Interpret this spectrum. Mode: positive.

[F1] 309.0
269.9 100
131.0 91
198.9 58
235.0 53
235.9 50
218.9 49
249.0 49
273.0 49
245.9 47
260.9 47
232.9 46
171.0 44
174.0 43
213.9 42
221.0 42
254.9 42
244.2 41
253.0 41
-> Likely inorganic or metal-containing ion. RT 1.2 min.

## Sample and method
Study organism: Bryozoan and Tunicates
Acquired on: maXis
Preparation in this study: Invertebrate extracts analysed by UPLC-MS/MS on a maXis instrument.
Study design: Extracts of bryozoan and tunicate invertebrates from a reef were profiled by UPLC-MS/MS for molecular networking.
Sample: method: UPLC-MS/MS, maXis; material: invertebrate extract (bryozoan or tunicate)
Dataset: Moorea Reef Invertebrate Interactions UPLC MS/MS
